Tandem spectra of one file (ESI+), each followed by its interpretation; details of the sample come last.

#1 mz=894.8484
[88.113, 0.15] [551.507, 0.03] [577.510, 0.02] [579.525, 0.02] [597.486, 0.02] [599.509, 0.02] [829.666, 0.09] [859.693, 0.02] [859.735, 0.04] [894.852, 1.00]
Best ion formula, uncertain: C56H112NO6+. It comes off at 10.5 min.

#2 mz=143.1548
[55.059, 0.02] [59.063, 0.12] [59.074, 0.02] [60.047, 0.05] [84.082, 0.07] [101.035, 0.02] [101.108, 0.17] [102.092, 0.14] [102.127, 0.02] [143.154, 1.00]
Best ion formula, uncertain: C8H19N2+. Another ion of the same compound would help confirm this. It comes off at 11.2 min.

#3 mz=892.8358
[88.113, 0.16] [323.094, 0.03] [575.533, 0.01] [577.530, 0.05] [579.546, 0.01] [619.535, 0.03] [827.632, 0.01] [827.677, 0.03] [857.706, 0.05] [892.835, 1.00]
Ion formula C56H110NO6+; adduct and structure open. It comes off at 10.3 min.

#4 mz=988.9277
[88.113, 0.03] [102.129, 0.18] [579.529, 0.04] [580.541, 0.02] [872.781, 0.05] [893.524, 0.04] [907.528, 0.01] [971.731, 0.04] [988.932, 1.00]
Fragments with one fitting formula: 102.129 C6H16N+, 88.113 C5H14N+. It comes off at 10.8 min.

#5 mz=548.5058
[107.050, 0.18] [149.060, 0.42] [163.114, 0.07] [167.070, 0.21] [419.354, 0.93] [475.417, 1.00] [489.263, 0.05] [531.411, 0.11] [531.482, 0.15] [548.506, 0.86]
Likely Irganox 1076, CCCCCCCCCCCCCCCCCCOC(=O)CCc1cc(C(C)(C)C)c(O)c(C(C)(C)C)c1 or a close isomer (C35H62O3, [M+NH4]+). It comes off at 13.2 min.
Chance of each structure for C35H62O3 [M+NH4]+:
Irganox 1076, CCCCCCCCCCCCCCCCCCOC(=O)CCc1cc(C(C)(C)C)c(O)c(C(C)(C)C)c1 39%
octadecyl 3-(2,3-ditert-butyl-4-hydroxyphenyl)propanoate, CCCCCCCCCCCCCCCCCCOC(=O)CCc1ccc(O)c(C(C)(C)C)c1C(C)(C)C 3%
other 58%
Peak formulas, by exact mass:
107.050 C7H7O+
149.060 C9H9O2+
167.070 C9H11O3+
419.354 C27H47O3+
475.417 C31H55O3+
531.482 C35H63O3+
548.506 C35H66NO3+ precursor

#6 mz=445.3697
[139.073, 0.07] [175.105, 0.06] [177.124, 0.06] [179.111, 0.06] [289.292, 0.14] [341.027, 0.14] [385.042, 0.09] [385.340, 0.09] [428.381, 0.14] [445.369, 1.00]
Ion formula C29H49O3+; adduct and structure open. A better scan would help confirm this. It comes off at 11.3 min.

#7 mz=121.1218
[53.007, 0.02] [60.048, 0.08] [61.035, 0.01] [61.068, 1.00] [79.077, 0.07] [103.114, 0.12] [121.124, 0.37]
Best ion formula, uncertain: C6H17O2+. Much of the strong signal is not assigned to this ion. It comes off at 11.5 min.

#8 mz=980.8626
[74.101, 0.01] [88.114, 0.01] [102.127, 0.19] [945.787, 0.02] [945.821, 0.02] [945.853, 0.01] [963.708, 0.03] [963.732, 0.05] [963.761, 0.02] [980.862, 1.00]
Best ion formula, uncertain: C63H114NO6+. A better scan would help confirm this. It comes off at 10.1 min.

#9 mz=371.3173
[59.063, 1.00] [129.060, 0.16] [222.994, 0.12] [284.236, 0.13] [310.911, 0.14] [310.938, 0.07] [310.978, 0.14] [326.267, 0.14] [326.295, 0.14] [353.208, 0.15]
Mass differences fit CH3NO to 326.295. It comes off at 18.3 min.

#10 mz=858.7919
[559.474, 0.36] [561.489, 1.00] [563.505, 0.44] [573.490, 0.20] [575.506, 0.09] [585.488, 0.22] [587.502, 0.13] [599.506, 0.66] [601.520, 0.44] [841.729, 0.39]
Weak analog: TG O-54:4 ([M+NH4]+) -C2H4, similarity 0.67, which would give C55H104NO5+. It comes off at 10.1 min.

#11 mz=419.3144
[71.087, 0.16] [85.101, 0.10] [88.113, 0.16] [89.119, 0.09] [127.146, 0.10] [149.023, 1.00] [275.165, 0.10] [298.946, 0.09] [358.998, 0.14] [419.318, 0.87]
Ion C26H43O4+, likely [M+H]+ of C26H42O4; structure open. It comes off at 12.8 min.
Chance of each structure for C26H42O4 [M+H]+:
Diisononyl phthalate, CC(C)CCCCCCOC(=O)c1ccccc1C(=O)OCCCCCCC(C)C 12%
Octyl decyl phthalate, CCCCCCCCCCOC(=O)c1ccccc1C(=O)OCCCCCCCC 4%
other 84%
Peak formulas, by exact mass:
85.101 C6H13+
149.023 C8H5O3+
275.165 C17H23O3+
419.318 C26H43O4+ precursor

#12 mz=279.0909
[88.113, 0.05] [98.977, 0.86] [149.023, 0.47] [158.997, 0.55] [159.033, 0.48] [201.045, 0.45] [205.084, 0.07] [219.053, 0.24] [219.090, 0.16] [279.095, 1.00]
Likely metal adduct ion. It comes off at 16.1 min.

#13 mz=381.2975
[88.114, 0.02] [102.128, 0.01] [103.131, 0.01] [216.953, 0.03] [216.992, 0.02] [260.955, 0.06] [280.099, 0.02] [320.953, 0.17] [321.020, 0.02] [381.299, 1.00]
Fragments with one fitting formula: 102.128 C6H16N+, 88.114 C5H14N+. It comes off at 15.4 min.

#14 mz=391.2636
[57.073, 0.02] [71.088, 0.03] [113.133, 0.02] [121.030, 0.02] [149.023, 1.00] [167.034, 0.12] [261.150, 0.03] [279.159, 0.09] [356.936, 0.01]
Ranked ion formulas (unconfirmed): C19H39N2O4S+ (score 0.24, explains 65%). It comes off at 17.3 min.

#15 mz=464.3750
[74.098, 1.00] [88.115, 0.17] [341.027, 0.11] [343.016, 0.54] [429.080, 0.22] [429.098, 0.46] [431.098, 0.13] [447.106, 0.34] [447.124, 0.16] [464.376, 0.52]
Best ion formula, uncertain: C28H50NO4+. A better scan would help confirm this. Much of the strong signal is not assigned to this ion. It comes off at 11.2 min.

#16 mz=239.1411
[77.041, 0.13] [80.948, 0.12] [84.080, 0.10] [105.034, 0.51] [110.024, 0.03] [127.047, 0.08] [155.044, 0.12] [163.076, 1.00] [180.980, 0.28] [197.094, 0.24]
Mass differences fit C3H6 to 197.094. It comes off at 16.7 min.

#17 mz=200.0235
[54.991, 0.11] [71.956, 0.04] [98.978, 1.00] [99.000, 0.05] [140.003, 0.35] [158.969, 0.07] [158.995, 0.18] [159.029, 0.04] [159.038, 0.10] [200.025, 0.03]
Reads as calcium adduct ion (CaC6H10NO4+). It comes off at 17.8 min.

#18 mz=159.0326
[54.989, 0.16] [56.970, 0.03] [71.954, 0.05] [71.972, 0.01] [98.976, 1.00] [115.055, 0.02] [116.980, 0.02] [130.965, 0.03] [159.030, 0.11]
Likely inorganic or metal-containing ion. It comes off at 17.8 min.

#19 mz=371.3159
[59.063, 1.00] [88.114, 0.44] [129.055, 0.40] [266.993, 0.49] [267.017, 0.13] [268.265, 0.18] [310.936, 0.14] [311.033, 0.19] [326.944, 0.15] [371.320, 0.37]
Best ion formula, uncertain: C22H43O4+. This spectrum alone may not be enough to confirm it. It comes off at 12.3 min.

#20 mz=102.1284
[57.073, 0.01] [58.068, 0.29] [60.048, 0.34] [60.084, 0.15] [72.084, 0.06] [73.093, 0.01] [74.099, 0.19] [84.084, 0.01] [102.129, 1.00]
Best ion formula, uncertain: C6H16N+. It comes off at 11.1 min.

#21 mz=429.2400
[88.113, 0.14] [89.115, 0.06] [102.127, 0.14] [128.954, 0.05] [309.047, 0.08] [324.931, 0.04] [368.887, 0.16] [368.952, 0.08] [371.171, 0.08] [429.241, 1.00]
Fragments with one fitting formula: 102.127 C6H16N+, 88.113 C5H14N+. It comes off at 14.5 min.

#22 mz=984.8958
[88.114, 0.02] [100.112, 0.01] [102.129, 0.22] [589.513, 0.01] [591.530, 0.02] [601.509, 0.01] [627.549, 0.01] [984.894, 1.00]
Best ion formula, uncertain: C63H118NO6+. Class: Glycerolipids. It comes off at 10.5 min.

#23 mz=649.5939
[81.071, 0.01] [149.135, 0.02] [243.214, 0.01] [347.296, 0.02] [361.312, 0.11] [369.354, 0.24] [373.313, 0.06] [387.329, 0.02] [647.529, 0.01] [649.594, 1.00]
A weak lead: CE 18:2, C45H76O2, [M+H]+. It comes off at 10.7 min.
Peak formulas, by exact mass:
81.071 C6H9+
347.296 C23H39O2+
361.312 C24H41O2+
369.354 C27H45+
373.313 C25H41O2+
387.329 C26H43O2+
649.594 C45H77O2+ precursor

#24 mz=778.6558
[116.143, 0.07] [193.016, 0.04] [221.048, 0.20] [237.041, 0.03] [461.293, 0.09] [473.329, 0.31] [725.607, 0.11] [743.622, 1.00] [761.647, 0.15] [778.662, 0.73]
Mass differences fit H2O + NH3 to 743.622. Fragments with one fitting formula: 116.143 C7H18N+. It comes off at 16.2 min.

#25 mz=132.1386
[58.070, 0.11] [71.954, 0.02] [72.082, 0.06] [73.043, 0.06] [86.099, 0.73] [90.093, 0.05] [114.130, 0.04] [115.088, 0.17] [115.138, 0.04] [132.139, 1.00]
Best ion formula, uncertain: C7H18NO+. This spectrum alone may not be enough to confirm it. Much of the strong signal is not assigned to this ion. It comes off at 18.6 min.

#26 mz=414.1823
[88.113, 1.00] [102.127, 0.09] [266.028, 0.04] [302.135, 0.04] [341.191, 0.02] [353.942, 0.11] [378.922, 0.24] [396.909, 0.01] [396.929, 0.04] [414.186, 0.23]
Fragments with one fitting formula: 88.113 C5H14N+. Ranked ion formulas (unconfirmed): C16H34NO7P2+ (score 0.12, explains 47%). It comes off at 12.6 min.

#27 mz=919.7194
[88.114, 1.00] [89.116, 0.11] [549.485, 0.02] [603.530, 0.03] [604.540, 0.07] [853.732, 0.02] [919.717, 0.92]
Ion formula C57H100KO6+; adduct and structure open. Another ion of the same compound would help confirm this. It comes off at 10.3 min.

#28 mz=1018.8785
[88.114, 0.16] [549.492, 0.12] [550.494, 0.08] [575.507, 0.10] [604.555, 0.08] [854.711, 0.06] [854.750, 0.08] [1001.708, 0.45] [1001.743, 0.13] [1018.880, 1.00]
Best ion formula, uncertain: C64H117NNaO6+. Another ion of the same compound would help confirm this. It comes off at 10.3 min.

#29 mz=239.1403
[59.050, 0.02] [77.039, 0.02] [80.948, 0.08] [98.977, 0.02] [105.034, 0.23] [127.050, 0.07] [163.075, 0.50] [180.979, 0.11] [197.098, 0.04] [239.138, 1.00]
Best ion formula, uncertain: C12H19N2O3+. This spectrum alone may not be enough to confirm it. It comes off at 14.1 min.
Peak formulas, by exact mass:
59.050 C3H7O+
105.034 C7H5O+
127.050 C5H7N2O2+
163.075 C10H11O2+
239.138 C12H19N2O3+ precursor

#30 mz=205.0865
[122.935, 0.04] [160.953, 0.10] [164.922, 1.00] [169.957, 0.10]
Best ion formula, uncertain: C12H13O3+. Much of the strong signal is not assigned to this ion. It comes off at 17.9 min.

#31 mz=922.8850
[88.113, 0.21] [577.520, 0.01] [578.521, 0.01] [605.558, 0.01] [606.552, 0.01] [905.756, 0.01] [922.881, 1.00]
Best ion formula, uncertain: C58H116NO6+. It comes off at 10.8 min.

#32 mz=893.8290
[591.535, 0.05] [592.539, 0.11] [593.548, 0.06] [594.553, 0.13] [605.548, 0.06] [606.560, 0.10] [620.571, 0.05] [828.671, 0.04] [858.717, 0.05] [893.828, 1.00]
Best ion formula, uncertain: C55H109N2O6+. Another ion of the same compound would help confirm this. It comes off at 10.8 min.

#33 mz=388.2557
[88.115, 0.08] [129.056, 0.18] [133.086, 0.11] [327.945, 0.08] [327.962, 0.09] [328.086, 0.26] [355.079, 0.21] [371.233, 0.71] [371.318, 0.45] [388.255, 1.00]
Best ion formula, uncertain: C16H38NO9+. This spectrum alone may not be enough to confirm it. It comes off at 15.6 min.

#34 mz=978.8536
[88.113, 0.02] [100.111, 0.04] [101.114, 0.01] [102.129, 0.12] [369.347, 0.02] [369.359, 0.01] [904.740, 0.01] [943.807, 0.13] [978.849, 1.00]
Best ion formula, uncertain: C63H112NO6+. A better scan would help confirm this. It comes off at 9.9 min.

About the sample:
Method: positive ion mode
Run type: pooled QC
Project: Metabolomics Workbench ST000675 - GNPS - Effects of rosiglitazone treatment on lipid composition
